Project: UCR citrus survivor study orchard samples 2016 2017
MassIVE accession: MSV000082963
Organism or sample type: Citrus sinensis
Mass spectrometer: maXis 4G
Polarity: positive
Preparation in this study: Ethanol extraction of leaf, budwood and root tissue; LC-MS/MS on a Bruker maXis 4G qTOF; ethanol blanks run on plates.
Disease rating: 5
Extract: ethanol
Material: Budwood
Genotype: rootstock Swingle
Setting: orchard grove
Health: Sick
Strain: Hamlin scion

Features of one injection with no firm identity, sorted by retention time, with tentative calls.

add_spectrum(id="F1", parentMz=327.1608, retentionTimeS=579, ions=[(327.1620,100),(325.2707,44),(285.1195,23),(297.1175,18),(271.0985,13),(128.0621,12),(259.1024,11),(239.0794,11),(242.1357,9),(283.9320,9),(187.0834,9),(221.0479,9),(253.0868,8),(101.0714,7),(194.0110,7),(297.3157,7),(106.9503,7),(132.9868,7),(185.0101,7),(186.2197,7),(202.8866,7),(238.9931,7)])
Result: The ion is C20H23O4+. A better scan would help confirm this.

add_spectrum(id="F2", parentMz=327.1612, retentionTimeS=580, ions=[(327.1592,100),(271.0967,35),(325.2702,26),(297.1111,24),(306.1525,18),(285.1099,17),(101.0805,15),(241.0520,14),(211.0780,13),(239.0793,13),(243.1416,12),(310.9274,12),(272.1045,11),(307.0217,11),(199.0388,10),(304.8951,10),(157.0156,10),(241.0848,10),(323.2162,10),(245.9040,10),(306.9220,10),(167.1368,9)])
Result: The ion is C20H23O4+. A better scan would help confirm this.

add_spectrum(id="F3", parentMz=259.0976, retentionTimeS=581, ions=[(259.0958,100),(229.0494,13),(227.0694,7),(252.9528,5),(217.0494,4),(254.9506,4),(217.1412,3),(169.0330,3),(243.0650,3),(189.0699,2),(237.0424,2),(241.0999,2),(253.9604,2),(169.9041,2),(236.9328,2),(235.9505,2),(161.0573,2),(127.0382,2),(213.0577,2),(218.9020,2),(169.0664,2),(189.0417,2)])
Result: The ion is C15H15O4+. A better scan would help confirm this.

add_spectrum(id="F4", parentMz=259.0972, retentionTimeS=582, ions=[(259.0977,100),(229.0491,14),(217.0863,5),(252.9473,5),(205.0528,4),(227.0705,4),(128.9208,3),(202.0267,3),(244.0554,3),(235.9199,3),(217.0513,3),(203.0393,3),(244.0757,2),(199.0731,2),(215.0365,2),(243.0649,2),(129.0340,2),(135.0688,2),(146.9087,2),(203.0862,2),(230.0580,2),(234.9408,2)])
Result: Tentative composition C15H15O4+.

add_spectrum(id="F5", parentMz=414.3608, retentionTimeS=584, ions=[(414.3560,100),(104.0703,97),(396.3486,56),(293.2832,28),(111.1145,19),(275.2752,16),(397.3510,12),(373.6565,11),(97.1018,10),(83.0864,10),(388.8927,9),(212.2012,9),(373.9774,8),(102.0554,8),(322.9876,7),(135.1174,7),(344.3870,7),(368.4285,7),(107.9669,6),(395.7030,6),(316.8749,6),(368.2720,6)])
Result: The ion is C24H48NO4+. A better scan would help confirm this.
Fragment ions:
  83.0864: C6H11+
  97.1018: C7H13+
  102.0554: C4H8NO2+
  104.0703: C4H10NO2+
  135.1174: C10H15+
  212.2012: C13H26NO+
  293.2832: C20H37O+
  396.3486: C24H46NO3+
  414.3560: C24H48NO4+ (precursor)

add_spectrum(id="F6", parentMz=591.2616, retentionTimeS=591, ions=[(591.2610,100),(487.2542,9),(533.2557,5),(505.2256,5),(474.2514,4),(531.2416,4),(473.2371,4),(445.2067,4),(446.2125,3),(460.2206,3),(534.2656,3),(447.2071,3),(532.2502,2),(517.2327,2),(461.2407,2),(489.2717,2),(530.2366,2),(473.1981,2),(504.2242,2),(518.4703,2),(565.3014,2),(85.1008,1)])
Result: Neutral losses: C2H4O2 to 531.2416, C6H10O4 to 445.2067. Low-mass fragments fit 85.1008 C6H13+. Candidate ion formulas, none certain: C25H44NaO14+ 0.17.

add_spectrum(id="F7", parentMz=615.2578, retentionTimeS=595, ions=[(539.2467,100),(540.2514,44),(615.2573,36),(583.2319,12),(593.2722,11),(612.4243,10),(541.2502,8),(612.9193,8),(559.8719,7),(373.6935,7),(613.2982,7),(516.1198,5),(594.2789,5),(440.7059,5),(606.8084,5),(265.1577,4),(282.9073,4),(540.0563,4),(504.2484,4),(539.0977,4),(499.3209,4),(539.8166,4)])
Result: Tentative composition C34H40NaO9+. A better scan would help confirm this.
Fragment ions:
  583.2319: C33H36NaO8+
  615.2573: C34H40NaO9+ (precursor)

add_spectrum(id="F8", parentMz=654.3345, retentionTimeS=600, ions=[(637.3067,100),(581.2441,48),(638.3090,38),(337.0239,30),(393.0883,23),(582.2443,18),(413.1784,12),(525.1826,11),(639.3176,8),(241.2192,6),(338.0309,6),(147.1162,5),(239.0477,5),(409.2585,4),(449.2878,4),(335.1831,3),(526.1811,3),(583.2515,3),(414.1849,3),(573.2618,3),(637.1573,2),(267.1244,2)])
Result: Neutral losses: NH3 to 637.3067. Candidate ion formulas, none certain: C36H46F2N3O6+ 0.10; C39H45FN3O5+ 0.09.

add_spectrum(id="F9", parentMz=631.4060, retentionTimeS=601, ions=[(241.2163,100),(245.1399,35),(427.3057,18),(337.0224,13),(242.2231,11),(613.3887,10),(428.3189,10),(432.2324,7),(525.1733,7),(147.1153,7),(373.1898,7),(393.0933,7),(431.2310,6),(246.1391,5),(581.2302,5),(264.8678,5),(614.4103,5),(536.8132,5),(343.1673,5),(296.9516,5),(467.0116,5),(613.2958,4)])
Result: Ion C33H59O11+, likely [M+H]+ of C33H58O11; structure open. Another ion of the same compound would help confirm this.
Fragment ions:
  241.2163: C15H29O2+
  245.1399: C12H21O5+
  373.1898: C18H29O8+
  427.3057: C24H43O6+
  431.2310: C21H35O9+

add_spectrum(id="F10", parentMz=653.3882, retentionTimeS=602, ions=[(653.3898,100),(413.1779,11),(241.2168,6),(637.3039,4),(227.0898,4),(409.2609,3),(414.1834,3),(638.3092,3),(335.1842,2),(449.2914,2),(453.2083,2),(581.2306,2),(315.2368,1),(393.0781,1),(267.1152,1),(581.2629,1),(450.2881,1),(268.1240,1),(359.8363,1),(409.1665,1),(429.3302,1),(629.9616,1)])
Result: Ion C33H58NaO11+, likely [M+Na]+ of C33H58O11; structure open. A better scan would help confirm this.
Fragment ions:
  227.0898: C9H16NaO5+
  241.2168: C15H29O2+
  409.1665: C15H30NaO11+
  413.1779: C18H30NaO9+
  453.2083: C21H34NaO9+
  653.3898: C33H58NaO11+ (precursor)

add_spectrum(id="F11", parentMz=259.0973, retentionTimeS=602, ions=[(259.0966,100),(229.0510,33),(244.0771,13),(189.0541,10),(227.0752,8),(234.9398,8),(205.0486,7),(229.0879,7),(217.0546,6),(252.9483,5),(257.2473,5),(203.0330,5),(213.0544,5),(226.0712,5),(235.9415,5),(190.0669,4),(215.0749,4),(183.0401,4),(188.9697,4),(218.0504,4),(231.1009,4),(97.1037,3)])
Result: The ion is C15H15O4+.

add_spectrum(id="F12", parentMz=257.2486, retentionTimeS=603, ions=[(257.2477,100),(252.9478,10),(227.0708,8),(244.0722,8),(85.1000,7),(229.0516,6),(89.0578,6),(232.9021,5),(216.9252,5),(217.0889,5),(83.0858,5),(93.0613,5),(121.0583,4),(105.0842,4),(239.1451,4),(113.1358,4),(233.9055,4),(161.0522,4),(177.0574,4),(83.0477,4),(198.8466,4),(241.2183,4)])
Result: Tentative composition C16H33O2+. A better scan would help confirm this.

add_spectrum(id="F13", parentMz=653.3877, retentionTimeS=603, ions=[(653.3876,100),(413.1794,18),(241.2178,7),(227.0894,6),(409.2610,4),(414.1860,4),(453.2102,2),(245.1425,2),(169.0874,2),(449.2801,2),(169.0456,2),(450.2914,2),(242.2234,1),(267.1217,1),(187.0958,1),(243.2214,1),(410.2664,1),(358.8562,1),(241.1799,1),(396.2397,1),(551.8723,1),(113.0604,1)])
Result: Ion C33H58NaO11+, likely [M+Na]+ of C33H58O11; structure open.
Fragment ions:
  113.0604: C6H9O2+
  169.0874: C9H13O3+
  227.0894: C9H16NaO5+
  241.2178: C15H29O2+
  449.2801: C22H41O9+
  453.2102: C21H34NaO9+
  653.3876: C33H58NaO11+ (precursor)

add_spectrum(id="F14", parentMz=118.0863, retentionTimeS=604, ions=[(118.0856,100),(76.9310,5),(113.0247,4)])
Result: The ion is C5H12NO2+. A better scan would help confirm this.

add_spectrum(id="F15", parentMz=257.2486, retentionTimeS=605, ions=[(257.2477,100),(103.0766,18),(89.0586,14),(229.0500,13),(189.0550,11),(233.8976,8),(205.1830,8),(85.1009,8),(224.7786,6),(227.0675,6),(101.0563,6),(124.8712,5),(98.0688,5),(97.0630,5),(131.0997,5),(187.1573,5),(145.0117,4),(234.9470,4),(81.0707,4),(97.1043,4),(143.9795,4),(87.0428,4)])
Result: Tentative composition C16H33O2+.

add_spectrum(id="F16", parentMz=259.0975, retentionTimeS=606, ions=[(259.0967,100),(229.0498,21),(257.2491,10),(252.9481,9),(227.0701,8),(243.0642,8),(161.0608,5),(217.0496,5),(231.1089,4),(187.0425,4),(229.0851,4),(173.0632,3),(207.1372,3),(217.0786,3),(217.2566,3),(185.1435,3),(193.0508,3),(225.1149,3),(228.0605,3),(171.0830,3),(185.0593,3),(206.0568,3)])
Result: Tentatively Xanthoxyletin, COc1c2c(cc3oc(=O)ccc13)OC(C)(C)C=C2 or a related isomer (C15H14O4, [M+H]+). Class: Coumarins and derivatives.
Fragment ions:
  161.0608: C10H9O2+
  185.0593: C12H9O2+
  193.0508: C10H9O4+
  217.0496: C12H9O4+
  227.0701: C14H11O3+
  229.0498: C13H9O4+
  229.0851: C14H13O3+
  243.0642: C14H11O4+
  259.0967: C15H15O4+ (precursor)
Ranked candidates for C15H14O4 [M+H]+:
  Alloxanthoxyletin, COc1cc2oc(=O)ccc2c2c1C=CC(C)(C)O2, p=0.14
  4-methoxy-8,8-dimethylpyrano[2,3-f]chromen-2-one, COc1cc(=O)oc2c3c(ccc12)OC(C)(C)C=C3, p=0.10
  Xanthoxyletin, COc1c2c(cc3oc(=O)ccc13)OC(C)(C)C=C2, p=0.10
  Luvangetin, COc1c2c(cc3ccc(=O)oc13)C=CC(C)(C)O2, p=0.05
  5-Methoxyseselin, COc1cc2c(c3oc(=O)ccc13)C=CC(C)(C)O2, p=0.04
  not listed, p=0.57

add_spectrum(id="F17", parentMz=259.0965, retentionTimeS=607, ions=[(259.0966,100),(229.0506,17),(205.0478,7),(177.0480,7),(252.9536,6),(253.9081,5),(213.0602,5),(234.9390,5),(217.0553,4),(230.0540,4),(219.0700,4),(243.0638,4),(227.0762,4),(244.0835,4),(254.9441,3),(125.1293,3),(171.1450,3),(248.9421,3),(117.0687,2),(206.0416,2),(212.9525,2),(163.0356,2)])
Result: Tentative composition C15H15O4+.

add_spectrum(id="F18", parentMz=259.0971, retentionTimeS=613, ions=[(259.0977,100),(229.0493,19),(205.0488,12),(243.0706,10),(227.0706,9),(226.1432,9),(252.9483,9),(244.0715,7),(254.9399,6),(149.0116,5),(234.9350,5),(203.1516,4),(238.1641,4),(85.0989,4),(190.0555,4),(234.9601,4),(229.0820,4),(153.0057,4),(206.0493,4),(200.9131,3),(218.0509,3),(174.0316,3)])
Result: Tentative composition C15H15O4+.

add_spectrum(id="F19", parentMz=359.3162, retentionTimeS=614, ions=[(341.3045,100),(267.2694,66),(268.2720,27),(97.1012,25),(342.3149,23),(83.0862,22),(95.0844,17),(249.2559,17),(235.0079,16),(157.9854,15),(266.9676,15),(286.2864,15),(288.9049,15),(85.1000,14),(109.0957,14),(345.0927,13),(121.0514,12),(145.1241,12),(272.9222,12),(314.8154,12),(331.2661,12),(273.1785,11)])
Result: A weak lead: MG 18:0, C21H42O4, [M+H]+.
Fragment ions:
  83.0862: C6H11+
  85.1000: C6H13+
  97.1012: C7H13+
  145.1241: C8H17O2+
  267.2694: C18H35O+
  341.3045: C21H41O3+

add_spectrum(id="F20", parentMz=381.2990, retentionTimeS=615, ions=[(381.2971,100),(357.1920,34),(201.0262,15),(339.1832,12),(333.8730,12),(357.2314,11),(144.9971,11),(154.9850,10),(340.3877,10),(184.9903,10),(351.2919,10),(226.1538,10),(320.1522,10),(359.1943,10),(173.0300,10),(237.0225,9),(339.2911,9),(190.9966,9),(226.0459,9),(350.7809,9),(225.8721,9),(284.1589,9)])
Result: Neutral losses: CH2O to 351.2919, C2H2O to 339.2911.

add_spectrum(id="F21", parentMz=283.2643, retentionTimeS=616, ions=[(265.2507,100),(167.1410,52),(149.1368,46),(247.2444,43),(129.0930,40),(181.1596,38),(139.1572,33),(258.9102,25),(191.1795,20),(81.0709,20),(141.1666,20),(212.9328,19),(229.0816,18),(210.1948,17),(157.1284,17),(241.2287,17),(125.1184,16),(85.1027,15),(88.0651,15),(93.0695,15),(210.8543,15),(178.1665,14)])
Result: Tentative composition C18H35O2+. Some main peaks are unassigned, so the spectrum may be mixed.

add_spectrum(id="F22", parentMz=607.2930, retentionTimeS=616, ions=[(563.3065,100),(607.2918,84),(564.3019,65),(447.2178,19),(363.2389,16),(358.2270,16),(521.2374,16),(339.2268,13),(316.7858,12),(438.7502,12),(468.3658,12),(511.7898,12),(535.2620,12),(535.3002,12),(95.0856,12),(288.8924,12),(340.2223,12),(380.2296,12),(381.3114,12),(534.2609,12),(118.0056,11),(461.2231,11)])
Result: Ion C36H39N4O5+, likely [M+H]+ of C36H38N4O5; structure open. Class: Tetrapyrroles and derivatives. A better scan would help confirm this.
Fragment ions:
  95.0856: C7H11+
  358.2270: C24H28N3+
  535.2620: C34H35N2O4+
  535.3002: C35H39N2O3+
  563.3065: C35H39N4O3+
  607.2918: C36H39N4O5+ (precursor)
